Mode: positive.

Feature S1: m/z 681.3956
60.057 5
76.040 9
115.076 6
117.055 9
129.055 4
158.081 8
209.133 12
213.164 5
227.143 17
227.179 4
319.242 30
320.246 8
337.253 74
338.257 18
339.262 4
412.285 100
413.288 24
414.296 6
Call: By mass alone: 117.055 C5H9O3+, 76.040 C2H6NO2+. It comes off at 591 s.

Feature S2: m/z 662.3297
84.082 100 C5H10N+
115.076 7 C6H11O2+
140.071 12 C7H10NO2+
153.055 8 C8H9O3+
154.063 13 C6H13KNO+
158.083 12
160.077 9 C10H10NO+
227.143 8 C16H19O+
231.150 7
255.171 8
259.145 16
283.165 10
319.242 14
337.253 26
412.285 21
602.309 16 C31H49KNO8+
603.315 7
662.330 99 C33H53KNO10+ precursor
Call: Tentative composition C33H53KNO10+. Another ion of the same compound would help confirm this. Confidence 0.71. It comes off at 589 s.

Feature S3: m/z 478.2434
73.066 20 C4H9O+
89.060 9 C4H9O2+
95.086 21 C7H11+
101.060 32 C5H9O2+
105.070 10 C8H9+
115.076 40 C6H11O2+
117.055 79 C5H9O3+
134.118 12
135.081 42 C9H11O+
143.071 20
159.065 44 C7H11O4+
173.096 73 C12H13O+
174.100 9
209.117 100 C12H17O3+
210.121 16
339.290 38
355.260 9
363.105 13
Call: [M+NH4]+ of C25H32O8; a weak lead is CC(=O)OCC(O)COc1ccc(C(C)(C)c2ccc(OCC(O)COC(C)=O)cc2)cc1 or something close to it. Class: Benzene and substituted derivatives. Confidence 0.50. It comes off at 588 s.
Chance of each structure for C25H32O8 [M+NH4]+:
  CC(=O)OCC(O)COc1ccc(C(C)(C)c2ccc(OCC(O)COC(C)=O)cc2)cc1: 0.23
  CC(=O)OCC(O)COc1ccc(C(C)(C)c2ccc(OCC(CO)OC(C)=O)cc2)cc1: 0.04
  other: 0.73

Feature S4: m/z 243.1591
55.055 11 C4H7+
69.071 11 C5H9+
70.066 6
71.050 22 C4H7O+
71.087 55 C5H11+
73.066 8 C4H9O+
95.086 5 C7H11+
97.102 96 C7H13+
101.024 24 C4H5O3+
109.065 5 C7H9O+
113.060 100 C6H9O2+
114.063 8
120.081 8
127.076 7 C7H11O2+
129.055 9 C6H9O3+
173.081 10 C8H13O4+
205.196 5
243.159 19 C13H23O4+ precursor
Call: Likely formula C13H22O4 ([M+H]+, ion C13H23O4+). Confidence 0.81. It comes off at 591 s.

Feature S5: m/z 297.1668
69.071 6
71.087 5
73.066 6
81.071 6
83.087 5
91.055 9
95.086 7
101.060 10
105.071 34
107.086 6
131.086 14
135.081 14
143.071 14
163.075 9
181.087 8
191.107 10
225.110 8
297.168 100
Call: By mass alone: 131.086 C10H11+, 107.086 C8H11+, 105.071 C8H9+, 101.060 C5H9O2+, 95.086 C7H11+, 91.055 C7H7+, 83.087 C6H11+, 81.071 C6H9+, 73.066 C4H9O+, 71.087 C5H11+, 69.071 C5H9+. Commonly read as 91.055 (benzyl or tropylium), though other structures fit. It comes off at 618 s.

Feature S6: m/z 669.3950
90.092 20 C4H12NO+
115.076 19 C6H11O2+
117.055 49 C5H9O3+
174.077 14 C7H12NO4+
192.087 13 C7H14NO5+
209.133 14 C16H17+
227.143 17 C16H19O+
319.243 39 C24H31+
320.246 11
337.253 100 C24H33O+
338.256 33
394.275 12 C23H38O5+•
510.322 35 C31H44NO5+
511.324 13
528.332 35 C31H46NO6+
529.337 15
538.313 15
556.326 21 C29H48O10+•
Call: Likely formula C34H53NO11 ([M+NH4]+, ion C34H57N2O11+). Confidence 0.84. It comes off at 614 s.

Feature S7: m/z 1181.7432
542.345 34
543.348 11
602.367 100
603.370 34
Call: Tentative composition C64H106N2NaO16+. Another ion of the same compound would help confirm this. Some main peaks are unassigned, so the spectrum may be mixed. It comes off at 618 s.

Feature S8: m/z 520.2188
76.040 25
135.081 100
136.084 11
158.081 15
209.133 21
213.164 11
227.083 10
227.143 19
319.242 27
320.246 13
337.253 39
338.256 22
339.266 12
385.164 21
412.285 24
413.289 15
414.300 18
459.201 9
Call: By mass alone: 76.040 C2H6NO2+. It comes off at 587 s.

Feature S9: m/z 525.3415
101.061 7 C5H9O2+
105.071 5 C8H9+
115.076 20 C6H11O2+
159.117 5 C12H15+
209.133 10 C16H17+
211.149 6 C16H19+
213.164 7 C16H21+
227.143 11 C16H19O+
227.179 5
229.159 5 C16H21O+
319.242 30
320.245 7
337.253 61
338.256 16
385.273 5
412.285 12 C23H40O6+•
429.300 100 C27H41O4+
430.303 34
Call: Likely formula C29H48O8 ([M+H]+, ion C29H49O8+). Confidence 0.85. It comes off at 605 s.

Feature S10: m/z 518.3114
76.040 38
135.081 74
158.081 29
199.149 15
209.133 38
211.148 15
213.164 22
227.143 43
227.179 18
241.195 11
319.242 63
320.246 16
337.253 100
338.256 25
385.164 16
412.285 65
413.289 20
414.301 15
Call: Ranked ion formulas (unconfirmed): C29H44NO7+ (88% of fragment height). If C29H44NO7+: assigned ions: 414.301 C26H40NO3+, 412.285 C26H38NO3+, 337.253 C24H33O+, 319.242 C24H31+, 241.195 C18H25+, 227.143 C16H19O+, 213.164 C16H21+, 211.148 C16H19+, 209.133 C16H17+, 199.149 C15H19+, 158.081 C7H12NO3+, 135.081 C9H11O+, 76.040 C2H6NO2+. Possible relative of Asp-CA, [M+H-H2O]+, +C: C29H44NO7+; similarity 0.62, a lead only. It comes off at 588 s.

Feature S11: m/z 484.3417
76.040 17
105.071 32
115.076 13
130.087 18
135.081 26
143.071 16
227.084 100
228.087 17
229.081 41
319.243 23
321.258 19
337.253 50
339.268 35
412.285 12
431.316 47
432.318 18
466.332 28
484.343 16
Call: Precursor loses H2O to 466.332. By mass alone: 130.087 C6H12NO2+, 115.076 C6H11O2+, 105.071 C8H9+, 76.040 C2H6NO2+. Ranked ion formulas (unconfirmed): C23H51NO7P+ (89% of fragment height). It comes off at 617 s.

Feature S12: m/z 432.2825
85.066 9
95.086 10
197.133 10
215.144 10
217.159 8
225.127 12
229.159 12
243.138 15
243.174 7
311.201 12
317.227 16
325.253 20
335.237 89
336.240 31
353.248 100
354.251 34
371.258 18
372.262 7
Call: By mass alone: 95.086 C7H11+, 85.066 C5H9O+. It comes off at 610 s.

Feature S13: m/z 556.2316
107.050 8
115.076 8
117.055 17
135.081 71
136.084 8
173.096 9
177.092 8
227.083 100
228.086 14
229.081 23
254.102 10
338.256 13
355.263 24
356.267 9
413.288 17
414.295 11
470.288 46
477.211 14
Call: By mass alone: 117.055 C5H9O3+, 107.050 C7H7O+. It comes off at 594 s.

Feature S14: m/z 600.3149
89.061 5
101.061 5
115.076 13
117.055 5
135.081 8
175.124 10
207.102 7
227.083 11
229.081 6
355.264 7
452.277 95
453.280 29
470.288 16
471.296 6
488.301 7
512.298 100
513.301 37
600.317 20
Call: By mass alone: 135.081 C9H11O+, 117.055 C5H9O3+, 101.061 C5H9O2+, 89.061 C4H9O2+. It comes off at 593 s.

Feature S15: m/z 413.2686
95.086 8 C7H11+
105.071 43 C8H9+
115.076 7 C6H11O2+
117.055 7 C5H9O3+
125.060 6 C7H9O2+
135.081 8 C9H11O+
157.101 7 C12H13+
187.060 6
197.133 7 C15H17+
211.148 9 C16H19+
227.143 7 C16H19O+
311.201 9 C21H27O2+
317.227 10 C24H29+
335.237 38 C24H31O+
336.241 11
353.248 100 C24H33O2+
354.251 28
413.267 9 C26H37O4+ precursor
Call: [M+H]+ of C26H36O4; a weak lead is CC(=O)OC1CCC2(C)C(CCC3C2CC(=O)C2(C)C3CC3CC(C)=CC(=O)C32)C1 or something close to it. Class: Steroids and steroid derivatives. Confidence 0.51. It comes off at 609 s.
Chance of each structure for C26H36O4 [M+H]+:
  CC(=O)OC1CCC2(C)C(CCC3C2CC(=O)C2(C)C3CC3CC(C)=CC(=O)C32)C1: 0.16
  other: 0.84

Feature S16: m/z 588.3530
117.055 62 C5H9O3+
174.076 19 C7H12NO4+
196.060 17 C9H10NO4+
209.133 19 C16H17+
227.144 18 C16H19O+
284.077 22 C12H14NO7+
319.243 46 C24H31+
337.253 100 C24H33O+
338.257 22
429.299 17
466.205 39
466.332 20 C30H44NO3+
483.207 53
484.214 40
502.226 68
510.325 20 C31H44NO5+
528.330 32
588.354 43 C33H50NO8+ precursor
Call: Tentative composition C33H50NO8+. Confidence 0.51. It comes off at 589 s.

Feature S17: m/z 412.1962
105.071 81 C8H9+
107.050 24 C7H7O+
107.086 26 C8H11+
109.029 34 C6H5O2+
125.060 60 C7H9O2+
135.045 32 C8H7O2+
135.081 100 C9H11O+
136.052 30 C8H8O2+•
139.076 55 C8H11O2+
143.071 55
151.112 36 C10H15O+
153.055 45 C8H9O3+
154.063 51 C8H10O3+•
163.075 60 C10H11O2+
165.055 49 C9H9O3+
181.086 29 C10H13O3+
335.237 33
353.248 79
Call: Tentative composition C20H30NO8+. Confidence 0.84. It comes off at 618 s.

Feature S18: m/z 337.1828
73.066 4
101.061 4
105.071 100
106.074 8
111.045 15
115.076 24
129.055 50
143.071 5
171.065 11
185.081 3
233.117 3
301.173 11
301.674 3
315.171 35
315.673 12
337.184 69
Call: By mass alone: 129.055 C6H9O3+, 115.076 C6H11O2+, 111.045 C6H7O2+, 105.071 C8H9+. It comes off at 615 s.

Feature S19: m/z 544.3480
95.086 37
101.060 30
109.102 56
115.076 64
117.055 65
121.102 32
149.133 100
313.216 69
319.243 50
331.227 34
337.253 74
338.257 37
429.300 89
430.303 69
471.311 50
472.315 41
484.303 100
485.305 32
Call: By mass alone: 149.133 C11H17+, 121.102 C9H13+, 117.055 C5H9O3+, 115.076 C6H11O2+, 109.102 C8H13+, 101.060 C5H9O2+, 95.086 C7H11+. It comes off at 592 s.

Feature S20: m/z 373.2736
73.066 22 C4H9O+
81.071 13 C6H9+
86.061 31
87.045 12 C4H7O2+
100.113 43
101.060 16 C5H9O2+
105.070 13 C8H9+
107.086 15 C8H11+
109.065 40 C7H9O+
115.076 43 C6H11O2+
121.102 15 C9H13+
143.071 24
155.107 12 C9H15O2+
270.116 13
339.268 18
355.263 100 C24H35O2+
356.266 21
356.297 22
Call: [M+H-2H2O]+ of C24H40O5; a weak lead is cholic acid, CC(CCC(=O)O)C1CCC2C3C(O)CC4CC(O)CCC4(C)C3CC(O)C12C or something close to it. Class: Steroids and steroid derivatives. Confidence 0.54. It comes off at 590 s.
Chance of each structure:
  cholic acid, CC(CCC(=O)O)C1CCC2C3C(O)CC4CC(O)CCC4(C)C3CC(O)C12C as [M+H-2H2O]+: 0.05
  Apocholic acid, CC(CCC(=O)O)C1CCC2=C3CCC4CC(O)CCC4(C)C3CC(O)C21C as [M+H-H2O]+: 0.04
  7alpha,12alpha-Dihydroxy-5beta-chol-3-en-24-oic Acid, CC(CCC(=O)O)C1CCC2C3C(O)CC4C=CCCC4(C)C3CC(O)C12C as [M+H-H2O]+: 0.03
  other: 0.88

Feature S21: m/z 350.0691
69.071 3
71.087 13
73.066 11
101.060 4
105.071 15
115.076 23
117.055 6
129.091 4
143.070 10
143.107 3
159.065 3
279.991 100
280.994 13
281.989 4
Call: Ranked ion formulas (unconfirmed): C16H16NO6S+ (87% of fragment height). Top candidate: [M+H]+ of C16H15NO6S. If C16H16NO6S+: peaks explained: 279.991 C11H6NO6S+, 117.055 C5H9O3+, 115.076 C6H11O2+, 105.071 C8H9+, 101.060 C5H9O2+, 73.066 C4H9O+. It comes off at 590 s.

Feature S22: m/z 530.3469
81.071 11 C6H9+
95.086 12 C7H11+
100.113 17 C6H14N+
101.061 11 C5H9O2+
107.050 23 C7H7O+
115.076 21 C6H11O2+
117.055 70 C5H9O3+
135.021 66
135.081 25 C9H11O+
137.018 80
174.076 21 C7H12NO4+
229.080 17
321.259 17 C24H33+
339.268 20 C24H35O+
389.304 21
512.336 26 C31H46NO5+
513.341 10
530.347 100 C31H48NO6+ precursor
Call: Tentative composition C31H48NO6+. Another ion of the same compound would help confirm this. Confidence 0.70. It comes off at 604 s.

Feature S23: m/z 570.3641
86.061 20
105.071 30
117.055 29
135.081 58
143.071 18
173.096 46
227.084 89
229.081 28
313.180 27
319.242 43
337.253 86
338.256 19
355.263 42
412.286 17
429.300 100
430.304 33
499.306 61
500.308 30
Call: By mass alone: 117.055 C5H9O3+, 105.071 C8H9+, 86.061 C4H8NO+. It comes off at 602 s.

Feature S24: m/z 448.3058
76.040 49 C2H6NO2+
101.061 28 C5H9O2+
115.076 23 C6H11O2+
143.071 34
158.081 37 C7H12NO3+
159.117 18 C12H15+
199.149 18 C15H19+
209.133 38 C16H17+
213.164 22 C16H21+
227.143 37 C16H19O+
319.242 56 C24H31+
321.258 37 C24H33+
337.253 91 C24H33O+
338.256 27
339.268 58 C24H35O+
412.285 73 C26H38NO3+
413.288 24
414.300 100
Call: Ion formula C26H42NO5+; adduct and structure open. Class: Steroids and steroid derivatives. Confidence 1.00. It comes off at 586 s.

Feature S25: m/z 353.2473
101.060 16 C5H9O2+
105.071 59 C8H9+
107.086 13 C8H11+
115.076 19 C6H11O2+
121.065 28 C8H9O+
145.101 12 C11H13+
159.117 14 C12H15+
197.081 30
199.148 12 C15H19+
211.149 13 C16H19+
213.164 20 C16H21+
227.143 16 C16H19O+
245.154 19 C16H21O2+
259.169 14 C17H23O2+
317.227 16 C24H29+
335.237 58 C24H31O+
336.240 17
353.248 100 C24H33O2+ precursor
Call: Likely formula C24H36O4 ([M+H-2H2O]+, ion C24H33O2+). Confidence 0.78. It comes off at 610 s.

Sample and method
Organism or sample type: Fusarium fujikuroi
Mass spectrometer: Q Exactive
Medium: high-nitrogen ICI medium (60 mM NH4NO3)
Treatment: unconditioned medium control
Material: culture extract
Data set: Fusarium
